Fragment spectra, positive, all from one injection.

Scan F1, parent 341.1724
70.0655;170 = C4H8N+ / 71.0859;39 = C5H11+ / 72.0811;31 = C4H10N+ / 83.0494;20 = C5H7O+ / 84.0809;64 = C5H10N+ / 86.0965;171 = C5H12N+ / 95.0493;24 = C6H7O+ / 95.0857;19 = C7H11+ / 96.0445;31 = C5H6NO+ / 99.0442;36 = C5H7O2+ / 99.0806;19 = C6H11O+ / 107.0858;18 = C8H11+ / 109.0650;29 = C7H9O+ / 110.0717;19 / 111.0806;28 = C7H11O+ / 116.0708;133 = C5H10NO2+ / 120.0810;29 = C8H10N+ / 123.0808;20 = C8H11O+ / 125.0715;22 = C6H9N2O+ / 125.0967;26 = C8H13O+ / 129.1026;23 = C6H13N2O+ / 130.0868;18 = C6H12NO2+ / 153.0915;19 = C9H13O2+ / 166.0867;24 = C9H12NO2+ / 171.0765;125 = C7H11N2O3+ / 177.0915;21 = C11H13O2+ / 181.0500;20 = C9H9O4+ / 183.1497;67 = C10H19N2O+ / 211.1443;36 = C11H19N2O2+ / 223.1082;20 = C11H15N2O3+ / 229.1549;89 = C11H21N2O3+ / 265.0859;99 / 295.1658;51 = C15H23N2O4+ (loss of CH2O2) / 297.1122;70 / 323.1616;46 = C16H23N2O5+ (loss of H2O) / 341.1714;999 = C16H25N2O6+ precursor
Annotation: Best ion formula, uncertain: C16H25N2O6+. A better scan would help confirm this. (p = 0.87). Retention time: 2.6 min.
Structure candidates for C16H24N2O6 [M+H]+, most likely first: Miridesap, O=C(O)C1CCCN1C(=O)CCCCC(=O)N1CCCC1C(=O)O 37%; CC(C)C1C(=O)N2CCCC2C2(O)OC(C(=O)O)(C(C)C)C(=O)N12 3%; not listed 60%

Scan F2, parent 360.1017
70.0655;206 = C4H8N+ / 72.0811;188 = C4H10N+ / 84.0809;96 = C5H10N+ / 86.0965;544 = C5H12N+ / 99.0442;100 = C5H7O2+ / 109.0649;61 = C7H9O+ / 116.0708;380 = C5H10NO2+ / 120.0810;219 = C8H10N+ / 125.0964;76 = C8H13O+ / 132.1022;127 / 137.0602;100 = C8H9O2+ / 143.1069;66 / 149.0712;892 = C8H9N2O+ / 150.0553;66 = C8H8NO2+ / 150.0743;90 / 151.0755;167 / 161.0598;85 = C10H9O2+ / 163.0755;63 = C10H11O2+ / 179.0276;68 = C8H7N2OS+ / 180.0354;74 / 180.0656;75 = C9H10NO3+ / 181.0741;66 / 183.1131;72 / 189.0914;108 = C12H13O2+ / 200.1399;66 / 201.1239;430 / 203.1220;73 / 207.1020;118 = C12H15O3+ / 212.0379;428 = C9H10NO3S+ / 213.1240;73 / 219.1492;157 / 229.1181;118 / 287.1279;78 / 307.1547;65 / 327.1216;220 = C17H17N3O4+• / 360.1015;999 = C17H18N3O4S+ precursor
Annotation: [M+H]+ of C17H17N3O4S; probably Omeprazole sulfide 5-carboxylic acid, COc1ccc2nc(SCc3ncc(C(=O)O)c(OC)c3C)[nH]c2c1 or a near isomer. (p = 0.84). Retention time: 2.6 min.
Structure candidates for C17H17N3O4S [M+H]+, most likely first: Omeprazole sulfide 5-carboxylic acid, COc1ccc2nc(SCc3ncc(C(=O)O)c(OC)c3C)[nH]c2c1 44%; not listed 56%

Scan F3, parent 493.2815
70.0655;136 = C4H8N+ / 72.0811;118 = C4H10N+ / 84.0809;207 = C5H10N+ / 86.0965;256 = C5H12N+ / 87.0441;52 = C4H7O2+ / 98.0965;475 = C6H12N+ / 100.0757;253 = C5H10NO+ / 110.0714;40 = C5H8N3+ / 112.1122;217 = C7H14N+ / 113.0711;80 = C5H9N2O+ / 116.0709;97 = C5H10NO2+ / 119.0494;295 = C8H7O+ / 120.0572;203 = C8H8O+• / 120.0810;56 = C8H10N+ / 129.1026;51 = C6H13N2O+ / 129.1389;165 = C7H17N2+ / 155.1181;723 = C8H15N2O+ / 156.1212;70 / 169.1336;79 = C9H17N2O+ / 171.1494;45 = C9H19N2O+ / 212.1760;112 = C11H22N3O+ / 214.1917;215 = C11H24N3O+ / 229.2024;294 = C11H25N4O+ / 230.2058;41 / 247.0758;37 / 251.0704;433 = C16H11O3+ / 252.0732;102 / 253.0857;57 = C16H13O3+ / 265.0860;999 = C17H13O3+ / 266.0895;195 / 269.0809;53 = C16H13O4+ / 322.1434;89 = C20H20NO3+ / 419.1963;43 = C25H27N2O4+ (loss of C3H10N2) / 450.2393;52 = C26H32N3O4+ (loss of C2H5N) / 464.2549;62 = C27H34N3O4+ (loss of CH3N) / 493.2809;839 = C28H37N4O4+ precursor
Annotation: Tentatively O=C1C2c3cc(ccc3OC2c2ccc(O)cc2)C2CC(O)=NCCCN1CCCCNCCCN2 or a related isomer (C28H36N4O4, [M+H]+). (p = 0.51). Retention time: 2.5 min.
Structure candidates for C28H36N4O4 [M+H]+, most likely first: O=C1C2c3cc(ccc3OC2c2ccc(O)cc2)C2CC(O)=NCCCN1CCCCNCCCN2 35%; O=C1CC2NCCCNCCCCN(CCCN1)C(=O)C=Cc1ccc(O)c(c1)Oc1ccc2cc1 12%; O=C1CC2NCCCNCCCCN(CCCN1)C(=O)C1c3c(cccc32)OC1c1ccc(O)cc1 11%; O=C1CC2NCCCCNCCCN(CCCN1)C(=O)C1c3cc2ccc3OC1c1ccc(O)cc1 6%; not listed 36%

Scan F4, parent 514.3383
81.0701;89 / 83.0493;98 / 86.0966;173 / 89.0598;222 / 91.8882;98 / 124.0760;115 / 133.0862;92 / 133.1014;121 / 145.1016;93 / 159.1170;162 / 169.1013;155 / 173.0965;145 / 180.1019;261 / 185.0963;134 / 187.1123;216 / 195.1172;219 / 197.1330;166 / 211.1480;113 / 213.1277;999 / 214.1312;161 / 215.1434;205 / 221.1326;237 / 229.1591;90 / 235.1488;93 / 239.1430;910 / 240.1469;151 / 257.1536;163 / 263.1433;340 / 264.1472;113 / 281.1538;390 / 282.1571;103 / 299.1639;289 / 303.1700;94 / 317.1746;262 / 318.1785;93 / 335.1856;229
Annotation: Fragments with one fitting formula: 169.1013 C13H13+, 159.1170 C12H15+, 145.1016 C11H13+, 133.1014 C10H13+, 133.0862 C6H13O3+, 124.0760 C7H10NO+, 89.0598 C4H9O2+, 86.0966 C5H12N+, 83.0493 C5H7O+, 81.0701 C6H9+. Retention time: 3.3 min.

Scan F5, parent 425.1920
56.0500;84 = C3H6N+ / 70.0655;816 = C4H8N+ / 72.0810;279 = C4H10N+ / 81.0337;111 = C5H5O+ / 84.0446;196 = C4H6NO+ / 84.0809;584 = C5H10N+ / 86.0965;813 = C5H12N+ / 99.0442;84 = C5H7O2+ / 102.0550;81 = C4H8NO2+ / 110.0714;211 / 114.0551;213 = C5H8NO2+ / 116.0708;999 = C5H10NO2+ / 117.0741;96 / 120.0809;593 = C8H10N+ / 128.0708;131 = C6H10NO2+ / 129.1024;268 = C6H13N2O+ / 130.0655;82 = C9H8N+ / 132.0811;87 = C9H10N+ / 132.1024;75 = C6H14NO2+ / 136.0761;162 = C8H10NO+ / 150.0776;190 / 171.0805;73 = C12H11O+ / 194.0820;105 = C10H12NO3+ / 198.0916;229 = C13H12NO+ / 202.0864;81 = C12H12NO2+ / 213.1235;101 = C10H17N2O3+ / 228.1016;91 = C14H14NO2+ / 244.0969;122 = C14H14NO3+ / 246.1126;104 = C14H16NO3+ / 263.1396;254 = C14H19N2O3+ / 264.1236;472 = C14H18NO4+ / 341.1497;843 = C19H21N2O4+ (loss of CH8O4) / 342.1530;205 / 389.1707;978 = C20H25N2O6+ (loss of 2 H2O) / 390.1736;262 / 407.1814;141 = C20H27N2O7+ (loss of H2O)
Annotation: C20H29N2O8+; most likely C20H28N2O8 as [M+H]+. No structure assigned. (p = 0.88). Retention time: 2.3 min.
Structure candidates for C20H28N2O8 [M+H]+, most likely first: O=C(CNC(Cc1ccccc1)C(=O)N1CCCC1C(=O)O)C(O)C(O)C(O)CO (in silico) 12%; O=C(O)C1CCCN1C(=O)C(Cc1ccccc1)NCC1(O)OC(CO)C(O)C1O (in silico) 4%; not listed 84%

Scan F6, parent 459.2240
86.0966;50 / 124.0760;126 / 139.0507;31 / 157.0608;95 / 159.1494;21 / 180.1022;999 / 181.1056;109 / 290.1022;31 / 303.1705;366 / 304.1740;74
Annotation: Tentative formulas, best first: C23H31N4O6+, score 0.42. Fragments with one fitting formula: 157.0608 C6H9N2O3+, 124.0760 C7H10NO+, 86.0966 C5H12N+. Retention time: 3.1 min.

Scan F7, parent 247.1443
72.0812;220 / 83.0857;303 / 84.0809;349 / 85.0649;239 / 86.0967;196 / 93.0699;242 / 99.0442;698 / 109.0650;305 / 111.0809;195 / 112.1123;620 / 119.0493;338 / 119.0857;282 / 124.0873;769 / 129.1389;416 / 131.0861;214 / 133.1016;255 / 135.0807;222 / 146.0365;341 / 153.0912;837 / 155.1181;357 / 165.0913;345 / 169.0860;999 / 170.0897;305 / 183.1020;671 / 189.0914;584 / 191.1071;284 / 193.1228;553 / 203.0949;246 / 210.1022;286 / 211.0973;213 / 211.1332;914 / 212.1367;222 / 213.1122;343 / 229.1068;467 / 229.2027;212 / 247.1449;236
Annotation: Fragments with one fitting formula: 155.1181 C8H15N2O+, 135.0807 C9H11O+, 133.1016 C10H13+, 131.0861 C10H11+, 124.0873 C6H10N3+, 119.0857 C9H11+, 112.1123 C7H14N+, 111.0809 C7H11O+, 109.0650 C7H9O+, 99.0442 C5H7O2+, 93.0699 C7H9+, 86.0967 C5H12N+, 85.0649 C5H9O+, 84.0809 C5H10N+, 83.0857 C6H11+, 72.0812 C4H10N+. Retention time: 2.6 min.

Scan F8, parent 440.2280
107.0492;40 / 131.0494;50 = C9H7O+ / 133.0650;31 / 137.0600;23 / 145.0650;21 / 147.0443;21 / 151.0755;43 = C9H11O2+ / 161.0598;70 = C10H9O2+ / 163.0754;185 = C10H11O2+ / 164.0788;22 / 167.0704;999 = C9H11O3+ / 168.0737;106 / 177.0912;32 / 179.0704;34 / 181.0862;53 = C10H13O3+ / 187.0757;30 / 193.0864;225 = C11H13O3+ / 194.0898;28 / 201.0915;22 / 219.1016;22 / 233.1172;36 / 237.1121;32 / 323.1278;22 / 355.1540;56 = C21H23O5+ (loss of CH11NO3) / 387.1802;27 / 405.1908;37
Annotation: [M+NH4]+ of C22H30O8; best candidate, uncertain: 5,5'-Dimethoxysecoisolariciresinol, COc1cc(CC(CO)C(CO)Cc2cc(OC)c(O)c(OC)c2)cc(OC)c1O. (p = 0.54). Retention time: 3.0 min.
Structure candidates for C22H30O8 [M+NH4]+, most likely first: 5,5'-Dimethoxysecoisolariciresinol, COc1cc(CC(CO)C(CO)Cc2cc(OC)c(O)c(OC)c2)cc(OC)c1O 54%; not listed 46%

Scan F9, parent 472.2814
56.0501;46 = C3H6N+ / 69.0702;56 = C5H9+ / 70.0655;508 = C4H8N+ / 72.0811;599 = C4H10N+ / 81.0338;55 = C5H5O+ / 84.0446;70 = C4H6NO+ / 84.0810;199 = C5H10N+ / 85.0844;48 / 86.0965;999 = C5H12N+ / 107.0493;121 = C7H7O+ / 110.0713;53 = C5H8N3+ / 114.0664;53 = C4H8N3O+ / 116.0709;385 = C5H10NO2+ / 120.0810;86 = C8H10N+ / 129.1025;154 = C6H13N2O+ / 132.1024;58 = C6H14NO2+ / 136.0761;78 = C8H10NO+ / 137.0605;83 = C8H9O2+ / 166.0860;46 = C9H12NO2+ / 167.0704;59 = C9H11O3+ / 170.0925;203 = C7H12N3O2+ / 180.1022;136 = C10H14NO2+ / 197.1289;93 = C10H17N2O2+ / 205.1339;112 = C12H17N2O+ / 206.1179;558 = C12H16NO2+ / 207.1205;57 / 215.1391;93 = C10H19N2O3+ / 220.1330;49 = C13H18NO2+ / 229.1182;61 = C10H17N2O4+ / 229.1550;63 = C11H21N2O3+ / 235.1443;46 = C13H19N2O2+ / 236.1285;270 = C13H18NO3+ / 243.1341;117 = C11H19N2O4+ / 276.2072;51 = C16H26N3O+ / 455.2532;64 = C26H35N2O5+ (loss of NH3) / 472.2816;229 = C26H38N3O5+ precursor
Annotation: C26H38N3O5+; most likely C26H37N3O5 as [M+H]+. No structure assigned. Class: Phenols. A better scan would help confirm this. (p = 0.86). Retention time: 2.7 min.
Structure candidates for C26H37N3O5 [M+H]+, most likely first: COc1cc(CCC(=O)NCCCN(CCCCN)C(=O)CCc2ccc(O)cc2)ccc1O (in silico) 10%; COc1cc(CCC(=O)N(CCCCN)CCCNC(=O)CCc2ccc(O)cc2)ccc1O (in silico) 4%; not listed 86%

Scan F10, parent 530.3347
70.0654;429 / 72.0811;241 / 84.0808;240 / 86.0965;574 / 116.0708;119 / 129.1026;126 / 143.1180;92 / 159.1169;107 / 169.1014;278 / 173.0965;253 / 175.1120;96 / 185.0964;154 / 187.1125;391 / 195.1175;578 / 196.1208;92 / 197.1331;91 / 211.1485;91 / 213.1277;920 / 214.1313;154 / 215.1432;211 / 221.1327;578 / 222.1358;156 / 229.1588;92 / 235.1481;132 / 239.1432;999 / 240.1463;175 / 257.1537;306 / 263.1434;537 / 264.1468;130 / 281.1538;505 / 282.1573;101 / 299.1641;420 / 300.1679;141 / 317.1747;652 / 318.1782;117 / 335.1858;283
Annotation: Tentative formulas, best first: C28H44N5O5+, score 0.08. Fragments with one fitting formula: 169.1014 C13H13+, 159.1169 C12H15+, 143.1180 C7H15N2O+, 129.1026 C6H13N2O+, 116.0708 C5H10NO2+, 86.0965 C5H12N+, 84.0808 C5H10N+, 72.0811 C4H10N+, 70.0654 C4H8N+. Retention time: 2.6 min.

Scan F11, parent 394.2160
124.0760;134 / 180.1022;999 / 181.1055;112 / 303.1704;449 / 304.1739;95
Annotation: Tentative formulas, best first: C20H32N3O3S+, score 0.75. The first would be C20H31N3O3S as [M+H]+. Assuming C20H32N3O3S+: peaks explained: 303.1704 C17H23N2O3+, 180.1022 C10H14NO2+, 124.0760 C7H10NO+. Retention time: 3.0 min.

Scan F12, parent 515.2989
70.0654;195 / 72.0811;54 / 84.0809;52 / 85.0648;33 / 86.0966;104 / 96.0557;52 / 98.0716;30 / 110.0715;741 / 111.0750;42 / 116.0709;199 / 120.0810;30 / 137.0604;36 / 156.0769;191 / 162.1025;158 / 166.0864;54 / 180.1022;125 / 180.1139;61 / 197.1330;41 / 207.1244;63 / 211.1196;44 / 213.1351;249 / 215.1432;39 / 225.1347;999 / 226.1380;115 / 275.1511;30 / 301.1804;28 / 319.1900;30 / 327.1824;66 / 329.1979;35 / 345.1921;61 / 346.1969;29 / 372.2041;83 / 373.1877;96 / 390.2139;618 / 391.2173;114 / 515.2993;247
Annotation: Fragments with one fitting formula: 162.1025 C9H12N3+, 156.0769 C6H10N3O2+, 116.0709 C5H10NO2+, 110.0715 C5H8N3+, 96.0557 C4H6N3+, 86.0966 C5H12N+, 84.0809 C5H10N+, 72.0811 C4H10N+, 70.0654 C4H8N+. Retention time: 2.9 min.

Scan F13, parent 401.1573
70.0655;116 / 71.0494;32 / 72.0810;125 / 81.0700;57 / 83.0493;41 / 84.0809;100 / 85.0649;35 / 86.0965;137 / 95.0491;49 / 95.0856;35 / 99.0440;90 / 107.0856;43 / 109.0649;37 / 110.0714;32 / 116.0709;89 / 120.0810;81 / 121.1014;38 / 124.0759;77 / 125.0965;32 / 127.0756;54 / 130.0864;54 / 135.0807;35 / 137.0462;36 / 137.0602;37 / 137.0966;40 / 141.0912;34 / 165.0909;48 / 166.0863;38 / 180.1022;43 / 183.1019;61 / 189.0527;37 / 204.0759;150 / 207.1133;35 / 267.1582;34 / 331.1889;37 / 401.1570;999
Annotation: Tentative formulas, best first: C18H21N6O5+, score 0.35. Fragments with one fitting formula: 141.0912 C8H13O2+, 137.0966 C9H13O+, 137.0602 C8H9O2+, 137.0462 C5H5N4O+, 135.0807 C9H11O+, 130.0864 C6H12NO2+, 127.0756 C7H11O2+, 125.0965 C8H13O+, 124.0759 C7H10NO+, 121.1014 C9H13+, 120.0810 C8H10N+, 116.0709 C5H10NO2+, 110.0714 C5H8N3+, 109.0649 C7H9O+, 107.0856 C8H11+, 99.0440 C5H7O2+, 95.0856 C7H11+, 95.0491 C6H7O+, 86.0965 C5H12N+, 85.0649 C5H9O+, 84.0809 C5H10N+, 83.0493 C5H7O+, 81.0700 C6H9+, 72.0810 C4H10N+, 71.0494 C4H7O+, 70.0655 C4H8N+. Retention time: 2.9 min.

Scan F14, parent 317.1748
81.0700;58 = C6H9+ / 95.0855;49 = C7H11+ / 97.0649;50 = C6H9O+ / 99.0441;63 = C5H7O2+ / 101.0598;47 = C5H9O2+ / 121.0650;51 = C8H9O+ / 124.0759;55 / 145.1013;62 = C11H13+ / 148.0759;823 / 159.0806;72 = C11H11O+ / 166.0864;916 / 169.1014;58 = C13H13+ / 171.0806;172 = C12H11O+ / 173.0963;206 = C12H13O+ / 185.0964;177 = C13H13O+ / 185.1329;69 = C14H17+ / 187.1121;58 = C13H15O+ / 194.0816;473 / 195.1171;55 = C15H15+ / 198.1046;73 / 211.1119;61 = C15H15O+ / 213.1276;999 = C15H17O+ / 214.1309;174 / 215.1431;784 = C15H19O+ / 216.1465;148 / 229.1584;54 = C16H21O+ (loss of C3H4O3) / 237.1277;50 = C17H17O+ (loss of C2H8O3) / 239.1430;444 = C17H19O+ (loss of C2H6O3) / 240.1465;102 / 257.1535;119 = C17H21O2+ (loss of C2H4O2) / 263.1431;125 = C19H19O+ (loss of 3 H2O) / 273.1597;269 / 281.1536;173 = C19H21O2+ (loss of 2 H2O) / 299.1640;97 = C19H23O3+ (loss of H2O) / 301.1544;143 / 317.1741;46 = C19H25O4+ precursor
Annotation: C19H25O4+; most likely C19H24O4 as [M+H]+. No structure assigned. (p = 0.81). Retention time: 3.2 min.

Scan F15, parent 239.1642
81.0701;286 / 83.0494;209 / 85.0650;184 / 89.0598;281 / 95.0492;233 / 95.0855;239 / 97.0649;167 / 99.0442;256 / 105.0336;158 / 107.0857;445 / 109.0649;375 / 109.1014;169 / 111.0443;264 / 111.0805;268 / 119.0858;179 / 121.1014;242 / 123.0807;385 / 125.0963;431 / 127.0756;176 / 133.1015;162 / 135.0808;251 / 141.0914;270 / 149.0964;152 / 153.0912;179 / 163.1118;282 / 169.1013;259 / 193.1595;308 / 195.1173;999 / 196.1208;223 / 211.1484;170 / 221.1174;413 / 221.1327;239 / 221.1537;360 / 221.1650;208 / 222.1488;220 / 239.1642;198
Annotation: Precursor loses H2O to 221.1537, CH2O2 to 193.1595. Fragments with one fitting formula: 163.1118 C11H15O+, 149.0964 C10H13O+, 141.0914 C8H13O2+, 135.0808 C9H11O+, 133.1015 C10H13+, 127.0756 C7H11O2+, 125.0963 C8H13O+, 123.0807 C8H11O+, 121.1014 C9H13+, 119.0858 C9H11+, 111.0805 C7H11O+, 111.0443 C6H7O2+, 109.1014 C8H13+, 109.0649 C7H9O+, 107.0857 C8H11+, 99.0442 C5H7O2+, 97.0649 C6H9O+, 95.0855 C7H11+, 95.0492 C6H7O+, 89.0598 C4H9O2+, 85.0650 C5H9O+, 83.0494 C5H7O+, 81.0701 C6H9+. Retention time: 3.4 min.

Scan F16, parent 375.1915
69.0702;41 = C5H9+ / 70.0655;244 = C4H8N+ / 72.0811;60 = C4H10N+ / 84.0446;47 = C4H6NO+ / 84.0810;418 = C5H10N+ / 85.0843;40 / 86.0966;999 = C5H12N+ / 87.0999;73 / 99.0442;57 = C5H7O2+ / 110.0716;46 / 116.0708;996 = C5H10NO2+ / 120.0811;774 = C8H10N+ / 121.0844;38 / 130.0867;134 = C6H12NO2+ / 132.1022;75 = C6H14NO2+ / 153.0913;39 / 168.0812;70 = C12H10N+ / 180.1022;87 = C10H14NO2+ / 186.0915;59 = C12H12NO+ / 197.1290;56 = C10H17N2O2+ / 199.1811;41 / 209.1174;52 = C12H17O3+ / 210.0916;56 = C14H12NO+ / 215.1392;155 = C10H19N2O3+ / 224.1438;78 = C16H18N+ / 233.1650;540 = C14H21N2O+ / 243.1343;122 = C11H19N2O4+ / 252.1386;125 = C17H18NO+ / 261.1600;109 = C15H21N2O2+ / 285.1611;54 = C17H21N2O2+ (loss of C3H6O3) / 297.1597;77 = C18H21N2O2+ (loss of C2H6O3) / 312.1599;118 = C19H22NO3+ (loss of CH5NO2) / 315.1706;457 = C18H23N2O3+ (loss of C2H4O2) / 316.1741;94 / 339.1703;82 = C20H23N2O3+ (loss of 2 H2O) / 375.1918;123 = C20H27N2O5+ precursor
Annotation: C20H27N2O5+; most likely C20H26N2O5 as [M+H]+. No structure assigned. A better scan would help confirm this. (p = 0.83). Retention time: 2.6 min.
